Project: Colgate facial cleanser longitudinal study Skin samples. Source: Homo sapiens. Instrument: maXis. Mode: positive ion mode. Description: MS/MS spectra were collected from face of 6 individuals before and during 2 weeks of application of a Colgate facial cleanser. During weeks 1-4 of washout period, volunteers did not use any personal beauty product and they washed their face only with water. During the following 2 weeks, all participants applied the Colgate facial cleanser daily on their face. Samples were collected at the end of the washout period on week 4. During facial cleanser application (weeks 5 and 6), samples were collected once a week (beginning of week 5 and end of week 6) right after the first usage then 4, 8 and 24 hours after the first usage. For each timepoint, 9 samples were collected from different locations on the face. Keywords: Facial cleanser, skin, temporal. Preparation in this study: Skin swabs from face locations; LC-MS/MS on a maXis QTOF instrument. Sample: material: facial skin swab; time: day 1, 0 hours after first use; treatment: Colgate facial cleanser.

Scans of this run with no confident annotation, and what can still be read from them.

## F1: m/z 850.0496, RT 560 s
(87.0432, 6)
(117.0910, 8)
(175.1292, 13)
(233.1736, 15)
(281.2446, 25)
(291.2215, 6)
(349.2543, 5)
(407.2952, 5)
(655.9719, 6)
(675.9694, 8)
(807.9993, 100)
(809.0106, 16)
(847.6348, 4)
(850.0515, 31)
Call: Losses from the precursor: C3H6 to 807.9993. Small ions: 87.0432 C4H7O2+. No formula scored well. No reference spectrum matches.

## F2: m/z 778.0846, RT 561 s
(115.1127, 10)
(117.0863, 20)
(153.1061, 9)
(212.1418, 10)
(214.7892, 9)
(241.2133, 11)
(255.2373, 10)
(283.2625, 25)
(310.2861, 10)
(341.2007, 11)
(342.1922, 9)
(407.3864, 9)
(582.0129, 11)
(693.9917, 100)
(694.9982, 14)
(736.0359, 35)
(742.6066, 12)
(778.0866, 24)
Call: Losses from the precursor: C3H6 to 736.0359. Small ions: 115.1127 C7H15O+. No formula scored well. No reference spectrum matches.

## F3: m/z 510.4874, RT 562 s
(111.1167, 9) C8H15+
(172.1437, 10)
(185.1429, 8)
(231.1470, 7)
(236.2373, 42) C16H30N+
(242.1452, 7)
(250.2500, 8)
(252.2649, 7)
(254.2478, 7) C16H32NO+
(264.2659, 27) C18H34N+
(265.2725, 23)
(282.2855, 15)
(453.2827, 11)
(474.4525, 10)
(475.4617, 8)
(492.4748, 100) C32H62NO2+
(493.4766, 28)
(507.5284, 7)
Call: Probably Cer 32:1;O2, C32H63NO3, as [M+H]+. A better scan would help confirm this.

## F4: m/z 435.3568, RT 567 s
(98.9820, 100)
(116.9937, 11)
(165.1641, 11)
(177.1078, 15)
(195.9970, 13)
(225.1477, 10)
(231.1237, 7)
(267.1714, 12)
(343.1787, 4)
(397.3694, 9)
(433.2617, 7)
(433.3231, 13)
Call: Ion formula C24H52O4P+; adduct and structure open. A better scan would help confirm this. Much of the strong signal is not assigned to this ion.

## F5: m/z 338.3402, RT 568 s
(127.1102, 11)
(137.1288, 20)
(147.1175, 22) C11H15+
(181.1575, 23) C12H21O+
(201.1575, 16)
(238.2175, 19) C15H28NO+
(255.2094, 11)
(303.2947, 8)
(321.2003, 21)
(321.3150, 27) C22H41O+
(338.3408, 100) precursor
Call: C22H44NO+; most likely C22H43NO as [M+H]+. No structure assigned.

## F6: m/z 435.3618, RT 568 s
(98.9833, 100) H4O4P+
(113.1334, 12) C8H17+
(116.9912, 11)
(125.1354, 11)
(137.1294, 10)
(197.1869, 12)
(218.0486, 8)
(241.2215, 11)
(250.1850, 11)
(267.1661, 13)
(349.0952, 9)
(355.0368, 9)
(377.1775, 8)
(395.3280, 6) C21H48O4P+
(435.3598, 14) precursor
Call: Ion formula probably C24H52O4P+.
Possible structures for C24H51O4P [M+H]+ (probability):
- Tris(2-ethylhexyl)phosphate, CCCCC(CC)COP(=O)(OCC(CC)CCCC)OCC(CC)CCCC, p=0.34
- didodecyl hydrogen phosphate, CCCCCCCCCCCCOP(=O)(O)OCCCCCCCCCCCC, p=0.03
- other, p=0.63

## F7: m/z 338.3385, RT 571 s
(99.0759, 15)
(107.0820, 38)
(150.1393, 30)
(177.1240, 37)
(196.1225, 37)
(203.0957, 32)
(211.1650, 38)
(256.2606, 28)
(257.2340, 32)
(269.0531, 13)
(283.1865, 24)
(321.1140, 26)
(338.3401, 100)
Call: Ion formula probably C22H44NO+. A better scan would help confirm this.

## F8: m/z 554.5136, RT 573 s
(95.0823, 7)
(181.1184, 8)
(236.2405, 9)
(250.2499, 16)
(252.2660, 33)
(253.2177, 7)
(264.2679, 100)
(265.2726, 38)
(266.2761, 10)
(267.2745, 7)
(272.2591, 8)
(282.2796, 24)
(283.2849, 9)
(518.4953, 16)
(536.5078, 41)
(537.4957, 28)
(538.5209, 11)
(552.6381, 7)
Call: Probably Cer 34:1;O3, C34H67NO4, as [M+H]+.

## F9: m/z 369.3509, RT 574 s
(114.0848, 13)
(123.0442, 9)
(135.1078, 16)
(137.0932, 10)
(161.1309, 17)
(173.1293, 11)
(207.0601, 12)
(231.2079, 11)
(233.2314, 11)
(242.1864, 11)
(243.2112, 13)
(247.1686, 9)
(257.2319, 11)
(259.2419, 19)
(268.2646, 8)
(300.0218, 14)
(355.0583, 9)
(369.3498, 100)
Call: Ion formula probably C27H45+.

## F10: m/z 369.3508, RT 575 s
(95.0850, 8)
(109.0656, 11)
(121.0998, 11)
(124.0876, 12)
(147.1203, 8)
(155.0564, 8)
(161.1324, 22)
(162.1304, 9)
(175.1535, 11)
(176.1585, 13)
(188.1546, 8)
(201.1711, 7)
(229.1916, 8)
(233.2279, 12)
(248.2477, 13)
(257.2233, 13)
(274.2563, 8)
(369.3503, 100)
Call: Ion formula probably C27H45+.

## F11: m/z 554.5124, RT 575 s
(123.0823, 12)
(143.1090, 13)
(252.2671, 32) C17H34N+
(255.2320, 15) C16H31O2+
(256.2375, 21)
(264.2686, 57) C18H34N+
(265.2649, 15)
(266.2780, 24)
(268.1579, 13)
(281.1454, 14)
(282.2818, 39)
(283.2607, 59) C18H35O2+
(284.2700, 27)
(506.4983, 15)
(519.4925, 15)
(536.5026, 100) C34H66NO3+
(537.5065, 51)
(539.5155, 20)
Call: Probably Cer 34:1;O3, C34H67NO4, as [M+H]+.

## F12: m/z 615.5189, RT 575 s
(95.0862, 4) C7H11+
(109.0996, 9)
(117.0945, 4)
(133.0863, 11)
(137.0965, 6) C9H13O+
(183.0623, 4)
(185.1524, 5) C11H21O2+
(228.1537, 5)
(239.1497, 4) C10H23O6+
(254.2186, 4)
(273.2391, 9)
(281.2485, 100) C18H33O2+
(282.2516, 21)
(310.2859, 5)
(475.3730, 5)
Call: Ion formula probably C36H71O7+.
Possible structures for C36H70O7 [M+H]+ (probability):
- CCCCCCCCC(O)C(O)CCCCCCCC(=O)OC(CCCCCCCC(=O)O)C(O)CCCCCCCC, p=0.08
- O=C(O)CCCCCCCC(CCCCCCCCCO)OC(=O)CCCCCCCC(O)CCCCCCCCCO, p=0.03
- other, p=0.89

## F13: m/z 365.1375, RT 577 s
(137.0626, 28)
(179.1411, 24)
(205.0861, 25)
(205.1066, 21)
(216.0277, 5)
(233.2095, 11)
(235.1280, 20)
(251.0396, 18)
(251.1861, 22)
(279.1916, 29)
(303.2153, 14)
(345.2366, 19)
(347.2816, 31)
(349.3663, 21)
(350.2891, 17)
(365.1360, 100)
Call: Ion formula probably C20H22NaO5+. Another ion of the same compound would help confirm this.

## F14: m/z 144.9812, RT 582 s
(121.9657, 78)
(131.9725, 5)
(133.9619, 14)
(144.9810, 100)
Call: Ion formula probably C2H7ClO3P+.

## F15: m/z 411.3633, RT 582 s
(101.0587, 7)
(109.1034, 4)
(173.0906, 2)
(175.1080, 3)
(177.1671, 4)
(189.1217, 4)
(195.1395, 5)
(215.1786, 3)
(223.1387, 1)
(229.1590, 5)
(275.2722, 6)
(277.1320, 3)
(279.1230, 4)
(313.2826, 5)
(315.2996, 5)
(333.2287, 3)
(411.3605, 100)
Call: Ion formula probably C29H47O+. A better scan would help confirm this.
